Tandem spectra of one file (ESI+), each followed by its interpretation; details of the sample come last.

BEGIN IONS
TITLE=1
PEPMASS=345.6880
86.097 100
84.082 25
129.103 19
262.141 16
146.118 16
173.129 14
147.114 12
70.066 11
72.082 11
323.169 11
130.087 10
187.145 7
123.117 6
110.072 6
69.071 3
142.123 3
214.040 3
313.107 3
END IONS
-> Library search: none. No formula scored well. Low-mass fragments fit 130.087 C6H12NO2+, 129.103 C6H13N2O+, 123.117 C9H15+, 110.072 C5H8N3+, 86.097 C5H12N+, 84.082 C5H10N+. Elutes at 4.4 min.

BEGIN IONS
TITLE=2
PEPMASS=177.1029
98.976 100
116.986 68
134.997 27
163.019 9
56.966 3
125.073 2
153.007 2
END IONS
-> Tentative composition C10H13N2O+. This ion alone may not settle the call. Some main peaks are unassigned, so the spectrum may be mixed. Elutes at 4.4 min.

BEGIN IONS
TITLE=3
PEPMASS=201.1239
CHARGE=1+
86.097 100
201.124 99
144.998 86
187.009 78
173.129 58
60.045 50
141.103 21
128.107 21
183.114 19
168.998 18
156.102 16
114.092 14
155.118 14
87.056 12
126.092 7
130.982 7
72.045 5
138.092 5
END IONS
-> Ion C9H17N2O3+, likely [M+H]+ of C9H16N2O3; structure open. A better scan would help confirm this. Estimated probability 0.84. Elutes at 4.6 min.
Assigned peaks: 201.124 C9H17N2O3+ precursor | 183.114 C9H15N2O2+ loss of H2O | 173.129 C8H17N2O2+ loss of CO | 156.102 C8H14NO2+ loss of CH3NO | 155.118 C8H15N2O+ loss of CH2O2 | 141.103 C7H13N2O+ loss of C2H4O2 | 138.092 C8H12NO+ loss of CH5NO2 | 128.107 C7H14NO+ loss of C2H3NO2 | 126.092 C7H12NO+ loss of C2H5NO2 | 114.092 C6H12NO+ loss of C3H5NO2 | 87.056 C3H7N2O+ | 86.097 C5H12N+ | 72.045 C3H6NO+ | 60.045 C2H6NO+
Structure candidates, most likely first: CC(C)CC1N=C(O)C(CO)N=C1O as [M+H]+ (0.30) | Cyclo-(Ile-Ser), CCC(C)C1NC(=O)C(CO)NC1=O as [M+H]+ (0.13) | Serylleucine, CC(C)CC(NC(=O)C(N)CO)C(=O)O as [M+H-H2O]+ (0.04) | none of these (0.53)

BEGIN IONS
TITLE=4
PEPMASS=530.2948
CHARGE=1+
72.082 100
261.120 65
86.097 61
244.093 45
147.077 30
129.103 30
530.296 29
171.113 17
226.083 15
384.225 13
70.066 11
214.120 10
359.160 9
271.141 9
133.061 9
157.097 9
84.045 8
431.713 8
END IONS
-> [M+H]+ of C22H39N7O8; a weak lead is CCC(C)C(N)C(=O)NCC(=O)NC(C(=O)NC(CC(N)=O)C(=O)NC(CCC(N)=O)C(=O)O)C(C)C or something close to it. Likely class: Polypeptides. Estimated probability 0.51. Elutes at 4.6 min.
Assigned peaks: 530.296 C22H40N7O8+ precursor | 384.225 C17H30N5O5+ | 271.141 C11H19N4O4+ | 261.120 C9H17N4O5+ | 244.093 C9H14N3O5+ | 226.083 C9H12N3O4+ | 214.120 C9H16N3O3+ | 171.113 C8H15N2O2+ | 157.097 C7H13N2O2+ | 147.077 C5H11N2O3+ | 133.061 C4H9N2O3+ | 129.103 C6H13N2O+ | 86.097 C5H12N+ | 84.045 C4H6NO+ | 72.082 C4H10N+ | 70.066 C4H8N+
Structure candidates for C22H39N7O8 [M+H]+, most likely first: CCC(C)C(N)C(=O)NCC(=O)NC(C(=O)NC(CC(N)=O)C(=O)NC(CCC(N)=O)C(=O)O)C(C)C (0.31) | none of these (0.69)

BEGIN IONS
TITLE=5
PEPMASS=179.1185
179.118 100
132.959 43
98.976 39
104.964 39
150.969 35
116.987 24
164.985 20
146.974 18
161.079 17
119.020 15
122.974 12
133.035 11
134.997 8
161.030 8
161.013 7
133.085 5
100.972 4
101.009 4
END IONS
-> Tentative composition C10H15N2O+. Some main peaks are unassigned, so the spectrum may be mixed. Elutes at 4.7 min.

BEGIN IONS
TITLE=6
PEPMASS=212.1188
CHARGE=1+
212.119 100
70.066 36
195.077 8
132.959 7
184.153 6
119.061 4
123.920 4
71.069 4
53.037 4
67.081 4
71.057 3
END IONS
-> Ion C13H14N3+, likely [M+H]+ of C13H13N3; structure open. Estimated probability 0.73. Elutes at 4.7 min.
Assigned peaks: 212.119 C13H14N3+ precursor | 119.061 C7H7N2+ loss of C6H7N | 70.066 C4H8N+

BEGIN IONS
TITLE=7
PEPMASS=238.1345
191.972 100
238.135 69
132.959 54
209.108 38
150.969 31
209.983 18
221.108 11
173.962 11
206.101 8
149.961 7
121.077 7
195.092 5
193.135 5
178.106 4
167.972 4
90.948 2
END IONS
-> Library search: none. No formula scored well. Losses from the precursor: NH3 to 221.108. Elutes at 4.9 min.

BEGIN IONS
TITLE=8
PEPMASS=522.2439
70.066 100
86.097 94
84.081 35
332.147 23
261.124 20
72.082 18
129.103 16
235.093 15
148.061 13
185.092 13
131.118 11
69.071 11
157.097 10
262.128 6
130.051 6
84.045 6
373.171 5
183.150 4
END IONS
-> Tentative composition C20H36N5O11+. This ion alone may not settle the call. Estimated probability 0.75. Elutes at 5.1 min.
Assigned peaks: 373.171 C14H29O11+ | 332.147 C13H22N3O7+ | 261.124 C14H17N2O3+ | 235.093 C8H15N2O6+ | 185.092 C8H13N2O3+ | 183.150 C10H19N2O+ | 157.097 C7H13N2O2+ | 148.061 C5H10NO4+ | 131.118 C6H15N2O+ | 130.051 C5H8NO3+ | 129.103 C6H13N2O+ | 86.097 C5H12N+ | 84.081 C5H10N+ | 84.045 C4H6NO+ | 72.082 C4H10N+ | 70.066 C4H8N+ | 69.071 C5H9+

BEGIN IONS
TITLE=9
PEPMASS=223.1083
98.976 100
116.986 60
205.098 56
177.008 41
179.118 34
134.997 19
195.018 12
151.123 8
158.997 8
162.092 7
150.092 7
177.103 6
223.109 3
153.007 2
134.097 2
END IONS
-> Tentative composition C11H15N2O3+. This ion alone may not settle the call. Some main peaks are unassigned, so the spectrum may be mixed. Elutes at 5.2 min.

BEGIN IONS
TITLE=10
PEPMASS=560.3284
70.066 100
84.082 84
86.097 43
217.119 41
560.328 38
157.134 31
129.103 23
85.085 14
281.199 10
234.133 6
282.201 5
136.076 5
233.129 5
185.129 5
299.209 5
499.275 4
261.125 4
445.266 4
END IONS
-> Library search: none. No formula scored well. Low-mass fragments fit 157.134 C8H17N2O+, 136.076 C8H10NO+, 129.103 C6H13N2O+, 86.097 C5H12N+, 84.082 C5H10N+. Elutes at 5.3 min.

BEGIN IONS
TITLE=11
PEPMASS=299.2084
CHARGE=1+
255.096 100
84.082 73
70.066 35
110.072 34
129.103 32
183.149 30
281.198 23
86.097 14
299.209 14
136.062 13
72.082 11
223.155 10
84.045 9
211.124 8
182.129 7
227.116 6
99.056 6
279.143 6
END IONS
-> Ion formula C14H27N4O3+; adduct and structure open. A better scan would help confirm this. Estimated probability 0.95. Elutes at 5.3 min.
Assigned peaks: 299.209 C14H27N4O3+ precursor | 281.198 C14H25N4O2+ loss of H2O | 227.116 C9H15N4O3+ loss of C5H12 | 223.155 C11H19N4O+ loss of C3H8O2 | 183.149 C10H19N2O+ | 182.129 C9H16N3O+ | 129.103 C6H13N2O+ | 110.072 C5H8N3+ | 99.056 C4H7N2O+ | 86.097 C5H12N+ | 84.082 C5H10N+ | 84.045 C4H6NO+ | 72.082 C4H10N+ | 70.066 C4H8N+

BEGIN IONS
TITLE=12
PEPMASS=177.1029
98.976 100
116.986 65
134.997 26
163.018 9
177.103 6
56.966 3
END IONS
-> Tentative composition C10H13N2O+. This ion alone may not settle the call. Some main peaks are unassigned, so the spectrum may be mixed. Elutes at 5.3 min.

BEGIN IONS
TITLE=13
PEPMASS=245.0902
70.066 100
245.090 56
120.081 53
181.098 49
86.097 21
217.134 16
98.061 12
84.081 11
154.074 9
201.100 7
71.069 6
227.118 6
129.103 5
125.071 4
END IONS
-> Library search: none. No formula scored well. Low-mass fragments fit 120.081 C8H10N+, 98.061 C5H8NO+, 86.097 C5H12N+, 84.081 C5H10N+. Elutes at 5.3 min.

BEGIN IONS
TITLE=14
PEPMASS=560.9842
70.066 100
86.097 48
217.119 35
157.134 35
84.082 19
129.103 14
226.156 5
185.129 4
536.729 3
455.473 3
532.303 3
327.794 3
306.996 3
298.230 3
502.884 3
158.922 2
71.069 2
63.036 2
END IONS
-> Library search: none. No formula scored well. Low-mass fragments fit 157.134 C8H17N2O+, 129.103 C6H13N2O+, 86.097 C5H12N+, 84.082 C5H10N+. Elutes at 5.4 min.

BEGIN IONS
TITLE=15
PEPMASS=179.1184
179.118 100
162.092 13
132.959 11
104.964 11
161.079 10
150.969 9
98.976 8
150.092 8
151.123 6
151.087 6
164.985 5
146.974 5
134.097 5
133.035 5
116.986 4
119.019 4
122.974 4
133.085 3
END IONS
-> Tentative composition C10H15N2O+. Elutes at 5.4 min.

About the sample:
Organism or sample type: Erwinia endophytica
Instrument: Q Exactive
Preparation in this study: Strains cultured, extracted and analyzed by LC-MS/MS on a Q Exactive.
Sample: strain: BSTT30
Project: Tiny Earth JGI strains Batch 1
